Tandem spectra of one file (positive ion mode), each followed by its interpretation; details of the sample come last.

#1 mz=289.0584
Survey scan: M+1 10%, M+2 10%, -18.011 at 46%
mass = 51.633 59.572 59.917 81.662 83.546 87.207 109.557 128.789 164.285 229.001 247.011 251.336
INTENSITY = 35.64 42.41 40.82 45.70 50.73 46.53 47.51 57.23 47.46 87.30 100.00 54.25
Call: Ion formula probably C11H14ClN2O5+. This scan alone may not settle the call. Much of the strong signal is not assigned to this ion. tR 2.1 min.

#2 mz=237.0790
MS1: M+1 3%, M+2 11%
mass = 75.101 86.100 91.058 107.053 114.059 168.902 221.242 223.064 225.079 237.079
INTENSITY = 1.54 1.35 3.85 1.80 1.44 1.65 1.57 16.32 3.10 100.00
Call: Likely siloxane background ion. Confidence 0.95. tR 2.0 min.

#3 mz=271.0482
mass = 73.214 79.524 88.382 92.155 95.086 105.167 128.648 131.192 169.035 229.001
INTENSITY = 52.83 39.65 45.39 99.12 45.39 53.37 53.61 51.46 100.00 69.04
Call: Ion formula probably C11H12ClN2O4+. This ion alone may not settle the call. Much of the strong signal is not assigned to this ion. tR 2.0 min.

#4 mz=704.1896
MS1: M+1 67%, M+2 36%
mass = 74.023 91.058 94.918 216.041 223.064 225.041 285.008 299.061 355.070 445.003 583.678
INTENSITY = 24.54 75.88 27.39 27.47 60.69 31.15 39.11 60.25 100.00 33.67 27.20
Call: Likely siloxane background ion. Confidence 0.95. tR 1.9 min.

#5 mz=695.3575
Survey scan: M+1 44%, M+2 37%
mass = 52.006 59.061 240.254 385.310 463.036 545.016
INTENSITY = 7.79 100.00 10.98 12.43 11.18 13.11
assignment = - [C2H7N2+] - - - -
Call: Ion formula probably C35H57N2O8P2+. This ion alone may not settle the call. Confidence 0.74. tR 2.1 min.

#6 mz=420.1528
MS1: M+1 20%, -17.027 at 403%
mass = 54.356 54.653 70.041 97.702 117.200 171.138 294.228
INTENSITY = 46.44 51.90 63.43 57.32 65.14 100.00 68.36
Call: Ion formula probably C21H23N3NaO5+. This ion alone may not settle the call. Much of the strong signal is not assigned to this ion. tR 2.0 min.

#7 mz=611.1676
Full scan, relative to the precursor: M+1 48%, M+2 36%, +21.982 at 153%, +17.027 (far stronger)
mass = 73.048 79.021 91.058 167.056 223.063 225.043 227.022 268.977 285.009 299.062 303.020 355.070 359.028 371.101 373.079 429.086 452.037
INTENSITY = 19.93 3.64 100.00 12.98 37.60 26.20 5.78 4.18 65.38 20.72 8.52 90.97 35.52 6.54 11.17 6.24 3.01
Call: Likely siloxane background ion. Confidence 0.95. tR 2.0 min.

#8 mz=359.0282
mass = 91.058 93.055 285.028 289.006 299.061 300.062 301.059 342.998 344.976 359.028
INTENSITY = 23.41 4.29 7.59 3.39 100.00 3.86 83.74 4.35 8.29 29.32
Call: Likely siloxane background ion. Confidence 0.95. The spectrum may be mixed. tR 2.0 min.

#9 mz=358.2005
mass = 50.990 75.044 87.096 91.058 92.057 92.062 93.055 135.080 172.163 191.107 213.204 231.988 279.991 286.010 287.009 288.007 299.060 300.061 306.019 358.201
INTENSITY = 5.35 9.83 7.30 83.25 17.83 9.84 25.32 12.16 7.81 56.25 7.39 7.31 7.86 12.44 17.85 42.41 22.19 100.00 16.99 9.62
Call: Ion formula C21H28NO4+; adduct and structure open. Much of the strong signal is not assigned to this ion. The spectrum may be mixed. tR 2.1 min.

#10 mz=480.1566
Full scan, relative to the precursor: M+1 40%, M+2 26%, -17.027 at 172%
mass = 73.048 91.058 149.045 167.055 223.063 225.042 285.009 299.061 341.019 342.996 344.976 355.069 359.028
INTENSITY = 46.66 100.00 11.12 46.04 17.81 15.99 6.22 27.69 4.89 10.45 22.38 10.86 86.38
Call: Likely siloxane background ion. Confidence 0.95. tR 2.0 min.

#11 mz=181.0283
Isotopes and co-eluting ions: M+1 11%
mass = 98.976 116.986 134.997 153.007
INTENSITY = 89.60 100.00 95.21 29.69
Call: Likely calcium adduct ion: CaC6H9N2O2+. Confidence 0.89. tR 2.1 min.

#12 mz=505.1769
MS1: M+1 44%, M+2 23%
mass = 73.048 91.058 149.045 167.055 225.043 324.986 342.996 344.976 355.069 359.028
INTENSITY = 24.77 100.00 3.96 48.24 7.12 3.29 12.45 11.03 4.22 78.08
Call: Likely siloxane background ion. Confidence 0.95. tR 2.0 min.

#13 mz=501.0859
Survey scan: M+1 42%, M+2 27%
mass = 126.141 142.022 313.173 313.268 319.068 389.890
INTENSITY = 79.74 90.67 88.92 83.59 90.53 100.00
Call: Ion formula probably C23H21F3KN2O3S+. This ion alone may not settle the call. tR 2.0 min.

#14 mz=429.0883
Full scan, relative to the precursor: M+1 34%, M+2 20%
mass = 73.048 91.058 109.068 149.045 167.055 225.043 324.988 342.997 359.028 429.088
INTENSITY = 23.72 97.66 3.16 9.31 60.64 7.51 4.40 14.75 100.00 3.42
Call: Likely siloxane background ion. Confidence 0.95. tR 1.9 min.

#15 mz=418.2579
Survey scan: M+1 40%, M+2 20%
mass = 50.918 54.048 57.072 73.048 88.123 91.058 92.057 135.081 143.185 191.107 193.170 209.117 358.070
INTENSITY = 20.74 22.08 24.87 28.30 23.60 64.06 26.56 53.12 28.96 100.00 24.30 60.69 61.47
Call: Ion formula probably C24H36NO5+. This scan alone may not settle the call. Much of the strong signal is not assigned to this ion. tR 2.1 min.

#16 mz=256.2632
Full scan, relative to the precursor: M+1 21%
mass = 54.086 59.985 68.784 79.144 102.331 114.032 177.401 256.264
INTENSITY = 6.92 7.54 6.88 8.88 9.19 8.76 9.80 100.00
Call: Ion formula probably C16H34NO+. This scan alone may not settle the call. tR 2.0 min.

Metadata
Species: Homo sapiens
MS platform: Thermo Scientific Q Exactive Orbitrap
Study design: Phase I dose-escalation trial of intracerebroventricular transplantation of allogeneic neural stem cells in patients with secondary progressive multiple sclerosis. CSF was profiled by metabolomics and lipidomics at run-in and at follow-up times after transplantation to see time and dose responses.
Sample metadata: method: lipidomics positive mode; time: run-in start (before transplantation); material: cerebrospinal fluid; clinical group: secondary progressive multiple sclerosis; treatment: intracerebroventricular transplantation of allogeneic neural stem cells
Project: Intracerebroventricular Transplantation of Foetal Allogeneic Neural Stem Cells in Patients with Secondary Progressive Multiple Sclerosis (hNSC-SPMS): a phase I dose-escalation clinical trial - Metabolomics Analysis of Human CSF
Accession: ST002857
